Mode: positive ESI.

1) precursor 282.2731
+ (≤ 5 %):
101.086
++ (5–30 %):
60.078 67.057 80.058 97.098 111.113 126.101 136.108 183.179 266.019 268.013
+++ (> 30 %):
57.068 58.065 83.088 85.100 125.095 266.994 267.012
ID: Small ions: 58.065 C3H8N+. Formula: undetermined. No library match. Elutes at 3.1 min.

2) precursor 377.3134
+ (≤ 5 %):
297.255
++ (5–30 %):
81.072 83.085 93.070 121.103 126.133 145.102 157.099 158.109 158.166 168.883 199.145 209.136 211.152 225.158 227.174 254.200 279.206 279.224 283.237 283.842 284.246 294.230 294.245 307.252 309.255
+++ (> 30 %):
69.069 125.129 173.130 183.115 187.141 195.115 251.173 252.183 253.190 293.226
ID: Small ions: 158.166 C8H20N3+, 83.085 C6H11+, 69.069 C5H9+. Formula: undetermined. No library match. Elutes at 3.4 min.

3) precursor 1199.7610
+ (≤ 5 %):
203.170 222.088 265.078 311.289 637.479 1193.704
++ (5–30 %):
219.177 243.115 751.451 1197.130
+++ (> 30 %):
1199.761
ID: Tentative composition C73H108NaO12+. This scan alone may not settle the call. Elutes at 3.4 min.

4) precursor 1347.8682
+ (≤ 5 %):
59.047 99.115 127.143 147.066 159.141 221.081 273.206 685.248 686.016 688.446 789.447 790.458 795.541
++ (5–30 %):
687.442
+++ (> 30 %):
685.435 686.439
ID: Ion formula C84H126NaO8P2+; adduct and structure open. This ion alone may not settle the call. Some main peaks are unassigned, so the spectrum may be mixed. Elutes at 3.9 min.

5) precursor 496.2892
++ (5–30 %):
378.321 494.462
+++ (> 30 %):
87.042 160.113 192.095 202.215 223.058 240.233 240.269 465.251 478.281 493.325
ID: Tentative composition C28H44NNaO3P+. This ion alone may not settle the call. Elutes at 3.0 min.

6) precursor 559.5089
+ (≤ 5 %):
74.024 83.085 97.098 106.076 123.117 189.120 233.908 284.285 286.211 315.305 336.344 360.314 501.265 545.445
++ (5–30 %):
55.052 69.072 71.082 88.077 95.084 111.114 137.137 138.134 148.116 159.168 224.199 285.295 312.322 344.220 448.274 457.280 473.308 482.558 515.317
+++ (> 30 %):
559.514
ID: Ion formula C34H68N2NaO2+; adduct and structure open. This ion alone may not settle the call. Elutes at 3.6 min.

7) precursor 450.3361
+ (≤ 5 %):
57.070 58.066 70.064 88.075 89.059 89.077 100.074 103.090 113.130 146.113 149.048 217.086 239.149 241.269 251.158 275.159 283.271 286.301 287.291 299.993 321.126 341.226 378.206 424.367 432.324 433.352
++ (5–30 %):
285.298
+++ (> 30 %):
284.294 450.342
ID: Small ions: 89.059 C4H9O2+, 88.075 C4H10NO+, 70.064 C4H8N+, 57.070 C4H9+. Formula: undetermined. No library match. Elutes at 2.8 min.

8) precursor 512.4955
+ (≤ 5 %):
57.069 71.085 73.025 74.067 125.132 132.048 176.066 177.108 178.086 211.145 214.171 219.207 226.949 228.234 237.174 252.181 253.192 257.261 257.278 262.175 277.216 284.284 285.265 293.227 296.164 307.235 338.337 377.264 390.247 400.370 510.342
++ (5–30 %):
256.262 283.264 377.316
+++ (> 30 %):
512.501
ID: Small ions: 125.132 C9H17+, 71.085 C5H11+, 57.069 C4H9+. Formula: undetermined. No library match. Elutes at 3.5 min.

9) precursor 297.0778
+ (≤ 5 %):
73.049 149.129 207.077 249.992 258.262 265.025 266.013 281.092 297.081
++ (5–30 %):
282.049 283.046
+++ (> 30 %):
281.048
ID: Likely siloxane background ion. Elutes at 2.7 min.

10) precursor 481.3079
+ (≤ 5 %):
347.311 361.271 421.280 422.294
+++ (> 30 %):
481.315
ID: Ion formula C25H46NaO7+; adduct and structure open. This scan alone may not settle the call. Elutes at 2.9 min.

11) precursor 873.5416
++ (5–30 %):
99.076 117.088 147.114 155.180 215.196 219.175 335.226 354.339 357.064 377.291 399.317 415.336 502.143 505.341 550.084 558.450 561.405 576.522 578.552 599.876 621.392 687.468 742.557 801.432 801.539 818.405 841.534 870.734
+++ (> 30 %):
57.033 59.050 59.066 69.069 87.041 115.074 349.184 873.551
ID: Small ions: 155.180 C11H23+, 69.069 C5H9+, 59.050 C3H7O+, 57.033 C3H5O+. Formula: undetermined. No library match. Elutes at 3.1 min.

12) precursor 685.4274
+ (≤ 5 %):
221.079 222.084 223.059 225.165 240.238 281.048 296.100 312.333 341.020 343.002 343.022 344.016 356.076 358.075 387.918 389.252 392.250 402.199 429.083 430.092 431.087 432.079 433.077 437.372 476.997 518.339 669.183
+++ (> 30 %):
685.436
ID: Tentative composition C42H63NaO4P+. This ion alone may not settle the call. Elutes at 3.9 min.

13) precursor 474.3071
+ (≤ 5 %):
280.061 364.176 419.309 420.251 458.353
++ (5–30 %):
57.071 [C4H9+] 125.127 167.998 169.138 177.164 [C13H21+] 250.057 290.179 306.120 363.246 363.768 364.215 389.176 431.418
+++ (> 30 %):
362.183 [C20H29NO3P+ (C8H16 lost)] 363.185 418.248 [C24H37NO3P+ (C4H8 lost)] 419.258 474.304
ID: Tentative composition C28H45NO3P+. Elutes at 3.0 min.
Ranked candidates for C28H44NO3P [M+H]+: CC(C)(C)c1ccc(OP(N)(=O)Oc2ccc(C(C)(C)C)cc2C(C)(C)C)c(C(C)(C)C)c1 (in silico): 0.13 | not listed: 0.87

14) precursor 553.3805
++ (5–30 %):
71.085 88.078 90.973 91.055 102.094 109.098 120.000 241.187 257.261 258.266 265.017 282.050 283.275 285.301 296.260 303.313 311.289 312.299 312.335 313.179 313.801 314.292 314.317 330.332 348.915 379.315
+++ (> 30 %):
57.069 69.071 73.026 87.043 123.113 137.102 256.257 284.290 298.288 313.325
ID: Tentative composition C33H54NaO5+. This scan alone may not settle the call. Some main peaks are unassigned, so the spectrum may be mixed. Elutes at 3.5 min.

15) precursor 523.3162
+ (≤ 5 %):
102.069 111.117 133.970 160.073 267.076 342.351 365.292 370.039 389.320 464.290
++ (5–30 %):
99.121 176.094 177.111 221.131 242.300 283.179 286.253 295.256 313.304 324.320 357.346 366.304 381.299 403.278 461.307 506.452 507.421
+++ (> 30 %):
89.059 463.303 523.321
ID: Small ions: 111.117 C8H15+, 89.059 C4H9O2+. Formula: undetermined. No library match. Elutes at 3.0 min.

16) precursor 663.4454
+ (≤ 5 %):
67.013 103.039 106.051 133.083 301.161 327.072 384.140 400.295 422.327 495.494 496.271 503.096 586.930 603.744 608.085 608.690 608.772 609.228
++ (5–30 %):
57.035 99.082 126.091 272.795 383.138 [C22H24O4P+] 439.198 [C26H32O4P+] 453.304 495.263 [C30H40O4P+ (C12H24 lost)] 552.323 552.343 553.344 598.360 609.397 643.912
+++ (> 30 %):
551.320 607.387 [C38H56O4P+ (C4H8 lost)] 608.393
ID: Ion C42H64O4P+, likely [M+H]+ of C42H63O4P; structure open. This scan alone may not settle the call. Elutes at 3.9 min.
Ranked candidates for C42H63O4P [M+H]+: Tris(2,4-di-tert-butylphenyl)phosphate, CC(C)(C)c1ccc(OP(=O)(Oc2ccc(C(C)(C)C)cc2C(C)(C)C)Oc2ccc(C(C)(C)C)cc2C(C)(C)C)c(C(C)(C)C)c1: 0.35 | tris(2,6-ditert-butylphenyl) phosphate, CC(C)(C)c1cccc(C(C)(C)C)c1OP(=O)(Oc1c(C(C)(C)C)cccc1C(C)(C)C)Oc1c(C(C)(C)C)cccc1C(C)(C)C: 0.03 | not listed: 0.62

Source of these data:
Species: Antarctic bacteria
Mass spectrometer: Agilent QTOF
Preparation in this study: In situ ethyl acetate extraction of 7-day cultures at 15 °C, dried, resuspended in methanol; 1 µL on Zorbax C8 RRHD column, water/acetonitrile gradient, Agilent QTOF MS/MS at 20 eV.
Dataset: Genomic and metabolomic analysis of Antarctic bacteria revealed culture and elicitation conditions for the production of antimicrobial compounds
